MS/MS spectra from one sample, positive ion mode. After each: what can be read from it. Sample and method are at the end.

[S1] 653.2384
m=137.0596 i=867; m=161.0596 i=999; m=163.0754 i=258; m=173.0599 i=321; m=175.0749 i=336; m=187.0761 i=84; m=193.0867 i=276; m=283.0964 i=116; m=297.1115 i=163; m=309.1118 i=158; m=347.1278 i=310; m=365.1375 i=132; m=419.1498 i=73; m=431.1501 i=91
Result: Candidate ion formulas, none certain: C38H37O10+ (94% of fragment height). Top candidate: [M+H]+ of C38H36O10. Retention 373 s.

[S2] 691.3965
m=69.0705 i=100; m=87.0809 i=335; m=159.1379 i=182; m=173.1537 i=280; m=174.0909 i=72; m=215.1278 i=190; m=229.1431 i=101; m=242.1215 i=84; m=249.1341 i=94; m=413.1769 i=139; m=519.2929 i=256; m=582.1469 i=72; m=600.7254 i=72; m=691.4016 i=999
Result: Small ions: 87.0809 C5H11O+, 69.0705 C5H9+. Retention 440 s.

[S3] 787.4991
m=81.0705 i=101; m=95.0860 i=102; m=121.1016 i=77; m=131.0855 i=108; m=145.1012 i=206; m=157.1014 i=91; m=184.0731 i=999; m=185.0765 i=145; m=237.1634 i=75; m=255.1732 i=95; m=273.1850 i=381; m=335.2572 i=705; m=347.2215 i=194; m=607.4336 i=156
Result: Losses from the precursor: C6H12O6 to 607.4336. Small ions: 145.1012 C11H13+, 131.0855 C10H11+, 95.0860 C7H11+. Retention 479 s.

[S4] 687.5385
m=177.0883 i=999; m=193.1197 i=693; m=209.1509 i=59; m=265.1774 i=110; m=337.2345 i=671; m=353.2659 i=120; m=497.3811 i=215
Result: Ion formula probably C39H75O9+. A better scan would help confirm this. Some main peaks are unassigned, so the spectrum may be mixed. Retention 482 s.

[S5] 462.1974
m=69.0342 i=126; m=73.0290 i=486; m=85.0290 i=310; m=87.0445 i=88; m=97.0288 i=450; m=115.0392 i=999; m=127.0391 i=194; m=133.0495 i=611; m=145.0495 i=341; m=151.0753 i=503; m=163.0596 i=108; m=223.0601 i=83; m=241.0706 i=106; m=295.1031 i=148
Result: [M+NH4]+ of C20H28O11; a weak lead is C=CCc1ccc(O)c(OC2OC(COC3OCC(O)C(O)C3O)C(O)C(O)C2O)c1 or something close to it. Class: Organooxygen compounds. Retention 279 s.
Possible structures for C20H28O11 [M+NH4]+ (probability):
- 0.11 Forsythenside L, C=CCc1ccc(OC2OC(COC3OCC(O)C(O)C3O)C(O)C(O)C2O)c(O)c1
- 0.11 C=CCc1ccc(O)c(OC2OC(COC3OCC(O)C(O)C3O)C(O)C(O)C2O)c1
- 0.78 none of these

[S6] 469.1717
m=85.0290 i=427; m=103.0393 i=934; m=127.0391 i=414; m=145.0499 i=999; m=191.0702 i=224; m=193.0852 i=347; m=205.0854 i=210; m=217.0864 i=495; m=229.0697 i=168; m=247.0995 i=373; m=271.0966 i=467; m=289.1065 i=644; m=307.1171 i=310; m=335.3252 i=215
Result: Ion formula probably C22H29O11+. Retention 307 s.

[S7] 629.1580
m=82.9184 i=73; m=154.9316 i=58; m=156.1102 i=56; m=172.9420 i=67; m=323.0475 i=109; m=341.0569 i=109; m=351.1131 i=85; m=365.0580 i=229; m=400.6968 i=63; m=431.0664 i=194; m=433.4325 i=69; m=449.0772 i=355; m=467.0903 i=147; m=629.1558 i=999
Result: Candidate ion formulas, none certain: C23H33O20+ (54% of fragment height). Retention 376 s.

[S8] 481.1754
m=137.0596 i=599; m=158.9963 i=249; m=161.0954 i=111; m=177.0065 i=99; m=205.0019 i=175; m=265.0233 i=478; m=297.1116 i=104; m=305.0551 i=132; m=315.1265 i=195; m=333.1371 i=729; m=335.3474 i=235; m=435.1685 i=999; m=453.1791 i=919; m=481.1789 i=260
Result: Candidate ion formulas, none certain: C21H29N4O7S+ (92% of fragment height). Retention 288 s.

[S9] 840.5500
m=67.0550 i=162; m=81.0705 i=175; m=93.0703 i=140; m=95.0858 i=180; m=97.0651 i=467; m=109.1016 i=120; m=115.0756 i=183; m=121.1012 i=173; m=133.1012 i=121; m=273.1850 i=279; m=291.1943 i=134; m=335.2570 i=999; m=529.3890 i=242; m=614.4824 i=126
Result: Ion formula probably C45H78NO13+. This ion alone may not settle the call. Retention 462 s.

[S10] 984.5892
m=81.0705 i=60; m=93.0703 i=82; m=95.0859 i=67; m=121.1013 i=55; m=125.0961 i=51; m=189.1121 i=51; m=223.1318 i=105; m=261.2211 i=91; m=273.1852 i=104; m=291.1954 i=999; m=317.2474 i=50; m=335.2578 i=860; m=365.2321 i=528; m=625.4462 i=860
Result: Ion formula probably C51H86NO17+. This ion alone may not settle the call. Retention 472 s.

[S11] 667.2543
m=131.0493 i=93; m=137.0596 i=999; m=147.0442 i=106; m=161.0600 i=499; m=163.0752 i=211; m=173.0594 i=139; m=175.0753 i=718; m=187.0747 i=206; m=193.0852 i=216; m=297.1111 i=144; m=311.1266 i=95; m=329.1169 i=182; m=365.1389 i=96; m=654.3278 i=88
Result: Candidate ion formulas, none certain: C39H39O10+ (90% of fragment height); C27H43N2O17+ (90% of fragment height). Retention 403 s.

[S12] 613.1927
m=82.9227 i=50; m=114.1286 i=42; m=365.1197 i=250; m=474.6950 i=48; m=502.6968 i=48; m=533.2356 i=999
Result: Ion formula probably C29H34NaO13+. This ion alone may not settle the call. Some main peaks are unassigned, so the spectrum may be mixed. Retention 377 s.

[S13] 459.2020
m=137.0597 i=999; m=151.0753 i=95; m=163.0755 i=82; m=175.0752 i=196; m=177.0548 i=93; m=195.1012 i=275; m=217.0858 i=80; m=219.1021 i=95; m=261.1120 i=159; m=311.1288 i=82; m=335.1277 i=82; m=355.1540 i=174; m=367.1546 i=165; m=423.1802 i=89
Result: Ion formula probably C25H31O8+. Retention 289 s.

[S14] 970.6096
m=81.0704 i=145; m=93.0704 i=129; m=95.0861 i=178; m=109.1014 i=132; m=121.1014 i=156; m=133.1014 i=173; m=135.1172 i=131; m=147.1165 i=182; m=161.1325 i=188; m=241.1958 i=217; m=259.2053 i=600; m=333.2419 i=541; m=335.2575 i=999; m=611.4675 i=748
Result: Small ions: 161.1325 C12H17+, 147.1165 C11H15+, 95.0861 C7H11+. Retention 501 s.

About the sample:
Sample origin: Viburnum dentatum
Instrument: Orbitrap Fusion
Setting: botanical garden, adult live plants
Material: stem
Project: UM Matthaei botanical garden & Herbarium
